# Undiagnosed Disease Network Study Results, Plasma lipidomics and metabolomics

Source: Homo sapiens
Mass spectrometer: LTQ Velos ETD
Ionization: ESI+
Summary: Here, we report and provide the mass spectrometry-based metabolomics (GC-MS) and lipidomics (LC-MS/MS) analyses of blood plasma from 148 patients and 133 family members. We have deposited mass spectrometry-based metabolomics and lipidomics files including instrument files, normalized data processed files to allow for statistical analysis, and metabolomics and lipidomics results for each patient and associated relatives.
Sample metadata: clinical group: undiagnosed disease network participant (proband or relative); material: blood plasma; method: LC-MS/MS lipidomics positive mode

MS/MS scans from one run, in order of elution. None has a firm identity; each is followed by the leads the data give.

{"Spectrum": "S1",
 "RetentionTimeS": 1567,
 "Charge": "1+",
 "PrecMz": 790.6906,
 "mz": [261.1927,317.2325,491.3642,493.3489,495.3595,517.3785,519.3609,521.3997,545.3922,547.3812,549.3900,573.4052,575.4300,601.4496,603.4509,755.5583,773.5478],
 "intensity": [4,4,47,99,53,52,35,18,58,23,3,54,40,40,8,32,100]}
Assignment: Ion formula probably C49H92NO6+. Much of the strong signal is not assigned to this ion.

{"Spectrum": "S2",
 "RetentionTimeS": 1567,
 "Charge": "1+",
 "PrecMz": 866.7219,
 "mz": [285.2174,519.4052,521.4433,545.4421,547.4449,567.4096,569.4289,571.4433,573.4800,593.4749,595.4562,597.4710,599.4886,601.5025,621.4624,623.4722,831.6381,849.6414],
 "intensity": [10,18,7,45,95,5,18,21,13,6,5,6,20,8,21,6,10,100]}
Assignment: Ion formula probably C55H96NO6+. Much of the strong signal is not assigned to this ion.

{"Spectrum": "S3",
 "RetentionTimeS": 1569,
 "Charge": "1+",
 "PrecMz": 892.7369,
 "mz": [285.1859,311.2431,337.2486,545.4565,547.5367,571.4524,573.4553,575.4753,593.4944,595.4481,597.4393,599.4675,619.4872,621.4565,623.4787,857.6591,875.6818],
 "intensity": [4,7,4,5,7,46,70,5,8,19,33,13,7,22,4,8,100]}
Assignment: Ion formula probably C57H98NO6+. Much of the strong signal is not assigned to this ion.

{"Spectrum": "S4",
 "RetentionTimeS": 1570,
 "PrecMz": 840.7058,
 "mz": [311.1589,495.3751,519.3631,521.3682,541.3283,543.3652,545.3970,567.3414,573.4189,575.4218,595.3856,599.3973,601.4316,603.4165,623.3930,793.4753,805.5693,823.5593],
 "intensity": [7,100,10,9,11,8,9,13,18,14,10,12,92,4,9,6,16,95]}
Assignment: Ion formula probably C53H94NO6+. This scan alone may not settle the call.

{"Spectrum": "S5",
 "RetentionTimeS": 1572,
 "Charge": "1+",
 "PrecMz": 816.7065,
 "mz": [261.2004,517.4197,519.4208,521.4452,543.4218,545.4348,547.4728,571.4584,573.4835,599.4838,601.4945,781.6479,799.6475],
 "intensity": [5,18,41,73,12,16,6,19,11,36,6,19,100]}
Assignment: The ion is C51H94NO6+. Much of the strong signal is not assigned to this ion.

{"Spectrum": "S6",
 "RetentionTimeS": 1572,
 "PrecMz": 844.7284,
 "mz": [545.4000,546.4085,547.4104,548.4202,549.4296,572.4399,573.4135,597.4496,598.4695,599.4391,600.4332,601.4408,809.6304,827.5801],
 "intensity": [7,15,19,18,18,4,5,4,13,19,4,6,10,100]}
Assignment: Ion formula probably C53H96NO6+. The selected precursor is its M+2 isotope peak.

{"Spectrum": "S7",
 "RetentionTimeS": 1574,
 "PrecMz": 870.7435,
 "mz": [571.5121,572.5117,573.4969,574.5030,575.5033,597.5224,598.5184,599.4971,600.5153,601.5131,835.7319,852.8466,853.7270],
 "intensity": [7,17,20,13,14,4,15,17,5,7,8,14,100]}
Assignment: The ion is C55H98NO6+. The selected precursor is its M+2 isotope peak.

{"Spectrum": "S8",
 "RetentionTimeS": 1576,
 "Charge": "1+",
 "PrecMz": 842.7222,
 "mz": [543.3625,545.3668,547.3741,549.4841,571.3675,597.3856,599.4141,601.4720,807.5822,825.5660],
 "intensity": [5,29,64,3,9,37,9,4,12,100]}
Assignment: The ion is C53H96NO6+. This scan alone may not settle the call. Much of the strong signal is not assigned to this ion.

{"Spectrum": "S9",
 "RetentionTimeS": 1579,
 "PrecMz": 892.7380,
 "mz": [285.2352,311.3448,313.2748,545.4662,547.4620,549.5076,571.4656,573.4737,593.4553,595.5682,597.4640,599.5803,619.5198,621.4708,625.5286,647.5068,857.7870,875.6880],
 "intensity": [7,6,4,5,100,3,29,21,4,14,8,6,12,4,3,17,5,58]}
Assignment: The ion is C57H98NO6+.

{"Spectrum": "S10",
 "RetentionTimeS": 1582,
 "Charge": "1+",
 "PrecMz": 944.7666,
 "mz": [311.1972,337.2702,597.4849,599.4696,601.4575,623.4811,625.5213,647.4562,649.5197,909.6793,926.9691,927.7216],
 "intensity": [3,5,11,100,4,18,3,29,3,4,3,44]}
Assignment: Ion formula probably C61H102NO6+. This scan alone may not settle the call.
Fragment ions: 647.4562 C41H61NO5+•; 599.4696 C41H61NO2+•

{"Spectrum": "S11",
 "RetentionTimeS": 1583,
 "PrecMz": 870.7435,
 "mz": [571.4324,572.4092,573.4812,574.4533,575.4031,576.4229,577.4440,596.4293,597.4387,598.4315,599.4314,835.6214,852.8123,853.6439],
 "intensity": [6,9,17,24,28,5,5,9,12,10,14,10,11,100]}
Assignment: Ion formula probably C55H98NO6+. The selected precursor is its M+2 isotope peak.

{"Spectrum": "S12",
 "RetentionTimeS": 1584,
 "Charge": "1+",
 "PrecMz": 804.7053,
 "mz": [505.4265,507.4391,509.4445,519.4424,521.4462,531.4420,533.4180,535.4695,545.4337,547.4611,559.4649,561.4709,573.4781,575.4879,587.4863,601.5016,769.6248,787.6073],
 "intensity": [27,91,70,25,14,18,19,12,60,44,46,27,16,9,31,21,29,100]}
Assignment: Ion formula probably C50H94NO6+.

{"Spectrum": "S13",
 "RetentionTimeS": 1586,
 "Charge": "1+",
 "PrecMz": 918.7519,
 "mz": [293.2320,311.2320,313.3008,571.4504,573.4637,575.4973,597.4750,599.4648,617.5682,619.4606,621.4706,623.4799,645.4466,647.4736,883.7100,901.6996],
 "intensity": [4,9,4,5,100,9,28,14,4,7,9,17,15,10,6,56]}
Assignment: Ion formula probably C59H100NO6+.

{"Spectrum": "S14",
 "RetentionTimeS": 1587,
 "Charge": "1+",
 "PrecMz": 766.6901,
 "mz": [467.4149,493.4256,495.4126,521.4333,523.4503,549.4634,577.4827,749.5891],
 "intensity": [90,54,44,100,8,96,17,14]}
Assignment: Ion formula probably C47H92NO6+. Much of the strong signal is not assigned to this ion.

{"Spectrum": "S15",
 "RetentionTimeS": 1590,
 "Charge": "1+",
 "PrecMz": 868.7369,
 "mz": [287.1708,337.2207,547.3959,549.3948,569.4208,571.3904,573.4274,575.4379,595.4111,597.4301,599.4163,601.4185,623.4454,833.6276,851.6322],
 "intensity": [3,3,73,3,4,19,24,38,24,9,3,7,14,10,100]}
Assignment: Ion formula probably C55H98NO6+. Much of the strong signal is not assigned to this ion.

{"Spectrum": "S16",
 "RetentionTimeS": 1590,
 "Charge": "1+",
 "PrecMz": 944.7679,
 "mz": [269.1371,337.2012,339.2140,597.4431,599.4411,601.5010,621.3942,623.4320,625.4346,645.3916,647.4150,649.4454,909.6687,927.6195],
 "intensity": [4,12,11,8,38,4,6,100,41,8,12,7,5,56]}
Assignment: Ion formula probably C61H102NO6+. This scan alone may not settle the call.
Fragment ions: 649.4454 C41H61O6+; 625.4346 C38H59NO6+•; 623.4320 C39H59O6+; 337.2012 C19H29O5+

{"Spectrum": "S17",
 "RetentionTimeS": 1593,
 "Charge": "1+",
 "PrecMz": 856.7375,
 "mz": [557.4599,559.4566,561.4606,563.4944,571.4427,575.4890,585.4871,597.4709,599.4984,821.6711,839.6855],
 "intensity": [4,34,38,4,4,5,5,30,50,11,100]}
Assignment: Ion formula probably C54H98NO6+. Much of the strong signal is not assigned to this ion.

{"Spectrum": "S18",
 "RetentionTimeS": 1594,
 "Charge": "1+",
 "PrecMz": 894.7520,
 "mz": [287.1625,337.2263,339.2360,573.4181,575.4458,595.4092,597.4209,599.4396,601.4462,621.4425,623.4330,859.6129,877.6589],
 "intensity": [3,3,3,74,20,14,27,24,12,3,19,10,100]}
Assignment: Ion formula probably C57H100NO6+. Much of the strong signal is not assigned to this ion.

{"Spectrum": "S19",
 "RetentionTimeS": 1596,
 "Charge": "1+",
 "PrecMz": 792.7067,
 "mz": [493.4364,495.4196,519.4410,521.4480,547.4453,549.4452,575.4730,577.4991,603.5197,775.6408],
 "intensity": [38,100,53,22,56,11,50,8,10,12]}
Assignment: The ion is C49H94NO6+. Much of the strong signal is not assigned to this ion.

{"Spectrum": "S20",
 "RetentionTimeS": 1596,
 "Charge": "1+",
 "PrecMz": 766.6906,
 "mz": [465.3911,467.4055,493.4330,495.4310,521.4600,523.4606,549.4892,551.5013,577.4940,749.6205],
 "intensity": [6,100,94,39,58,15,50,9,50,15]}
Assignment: The ion is C47H92NO6+. This scan alone may not settle the call.

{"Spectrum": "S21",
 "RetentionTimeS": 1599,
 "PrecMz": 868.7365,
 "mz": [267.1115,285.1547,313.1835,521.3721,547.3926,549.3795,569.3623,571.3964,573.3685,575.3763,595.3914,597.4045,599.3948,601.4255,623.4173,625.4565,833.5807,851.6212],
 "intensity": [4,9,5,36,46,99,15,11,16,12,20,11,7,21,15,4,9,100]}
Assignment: Ion formula probably C55H98NO6+. Much of the strong signal is not assigned to this ion.

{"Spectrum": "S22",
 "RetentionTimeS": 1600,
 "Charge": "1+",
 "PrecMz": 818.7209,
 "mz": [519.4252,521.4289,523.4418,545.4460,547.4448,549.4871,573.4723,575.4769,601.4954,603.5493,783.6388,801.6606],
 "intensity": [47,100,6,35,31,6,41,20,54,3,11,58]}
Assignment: The ion is C51H96NO6+. Much of the strong signal is not assigned to this ion.

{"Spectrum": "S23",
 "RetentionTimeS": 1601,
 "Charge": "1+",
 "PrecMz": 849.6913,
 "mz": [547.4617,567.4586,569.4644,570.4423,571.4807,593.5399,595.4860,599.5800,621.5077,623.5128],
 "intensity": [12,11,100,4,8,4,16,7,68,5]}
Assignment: The ion is C53H94NaO6+. Another ion of the same compound would help confirm this.

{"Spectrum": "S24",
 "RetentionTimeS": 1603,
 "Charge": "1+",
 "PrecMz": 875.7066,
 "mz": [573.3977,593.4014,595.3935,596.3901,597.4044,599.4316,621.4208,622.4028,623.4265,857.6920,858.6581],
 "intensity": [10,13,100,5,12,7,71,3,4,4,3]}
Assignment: The ion is C55H96NaO6+. This scan alone may not settle the call.

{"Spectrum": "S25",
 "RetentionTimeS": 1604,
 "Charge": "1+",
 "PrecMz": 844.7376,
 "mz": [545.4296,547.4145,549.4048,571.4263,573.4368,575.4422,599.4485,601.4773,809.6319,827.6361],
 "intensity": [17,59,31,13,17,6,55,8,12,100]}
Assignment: Ion formula probably C53H98NO6+. Much of the strong signal is not assigned to this ion.
